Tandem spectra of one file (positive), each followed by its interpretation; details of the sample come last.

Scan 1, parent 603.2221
strong (>30%): 55.055 [C4H7+] 83.050 [C5H7O+] 105.034 [C7H5O+] 341.103 [C19H17O6+]
medium (5-30%): 266.058 [C16H10O4+•] 281.081 [C17H13O4+] 309.077 [C18H13O5+] 310.084 [C18H14O5+•] 353.138 [C21H21O5+] 381.132
Interpretation: Ion formula probably C34H35O10+. Estimated probability 0.51. Collision energy 27.5.

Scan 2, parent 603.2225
strong (>30%): 55.055 [C4H7+] 83.050 [C5H7O+] 105.034 [C7H5O+] 381.133 [C22H21O6+] 399.144 [C22H23O7+]
medium (5-30%): 327.086 [C18H15O6+] 342.110 [C19H18O6+•] 367.117 [C21H19O6+] 409.128 [C23H21O7+ (C11H14O3 lost)] 413.159 [C23H25O7+ (C11H10O3 lost)]
Interpretation: Ion formula probably C34H35O10+. Estimated probability 0.84. Collision energy 27.5.

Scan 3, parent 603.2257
strong (>30%): 603.226 [C25H40NaO15+ precursor]
weak (<5%): 69.055 95.011 [C3H4NaO2+] 113.022 [C3H6NaO3+] 159.042 [C8H8NaO2+] 185.042 [C6H10NaO5+] 201.038 [C6H10NaO6+] 351.107 366.129 [C16H23NaO8+•] 441.173 [C19H30NaO10+ (C6H10O5 lost)]
Interpretation: Ion formula probably C25H40NaO15+. Estimated probability 0.51. Collision energy 27.5.

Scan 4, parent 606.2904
strong (>30%): 525.212 [C29H33O9+ (C2H11NO2 lost)]
medium (5-30%): 81.070 [C6H9+] 137.060 [C8H9O2+] 173.096 [C12H13O+] 417.169 435.180 453.190 507.201 [C29H31O8+ (C2H13NO3 lost)] 543.222 561.231
Interpretation: Ion formula probably C31H44NO11+. Estimated probability 0.63. Collision energy 27.5.

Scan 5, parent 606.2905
strong (>30%): 606.291 [C31H44NO11+ precursor]
medium (5-30%): 81.071 [C6H9+] 137.060 [C8H9O2+] 451.211 525.212 [C29H33O9+ (C2H11NO2 lost)]
weak (<5%): 109.065 [C7H9O+] 469.224 [C27H33O7+ (C4H11NO4 lost)] 479.207 [C28H31O7+ (C3H13NO4 lost)] 497.217 [C28H33O8+ (C3H11NO3 lost)] 507.202 [C29H31O8+ (C2H13NO3 lost)]
Interpretation: Ion C31H44NO11+, likely [M+NH4]+ of C31H40O11; structure open. Estimated probability 0.82. Collision energy 27.5.

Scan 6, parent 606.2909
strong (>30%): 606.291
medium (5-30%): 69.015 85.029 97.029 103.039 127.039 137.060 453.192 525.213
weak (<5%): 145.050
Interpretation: By mass alone: 145.050 C6H9O4+, 127.039 C6H7O3+, 103.039 C4H7O3+, 97.029 C5H5O2+. No formula scored well. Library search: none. Collision energy 27.5.

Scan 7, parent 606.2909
strong (>30%): 149.023 [C8H5O3+] 465.227 [C28H33O6+ (C3H11NO5 lost)] 606.290 [C31H44NO11+ precursor]
medium (5-30%): 81.071 [C6H9+] 137.060 [C8H9O2+] 198.185 [C12H24NO+] 405.205 423.216 426.320 525.207
Interpretation: Ion formula probably C31H44NO11+. Estimated probability 0.60. Collision energy 27.5.

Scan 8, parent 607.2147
strong (>30%): 607.215 [C31H36NaO11+ precursor]
medium (5-30%): 410.133 [C21H23NaO7+•]
weak (<5%): 81.071 [C6H9+] 109.065 [C7H9O+] 137.059 [C8H9O2+] 395.109 411.139
Interpretation: Ion C31H36NaO11+, likely [M+Na]+ of C31H36O11; structure open. Estimated probability 0.95. Collision energy 27.5.
Candidates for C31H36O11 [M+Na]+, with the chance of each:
buddlenol B, COc1cc(C(O)C(CO)Oc2c(OC)cc(C3Oc4c(OC)cc(C=CCO)cc4C3CO)cc2OC)ccc1O 0.25
Hedyotol C, COc1cc(C(O)C(CO)Oc2c(OC)cc(C3OCC4C(c5ccc(O)c(OC)c5)OCC34)cc2OC)ccc1O 0.23
none of these 0.52

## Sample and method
Source given for the study: Schisandra chinensis
Acquired on: Q Exactive
Study: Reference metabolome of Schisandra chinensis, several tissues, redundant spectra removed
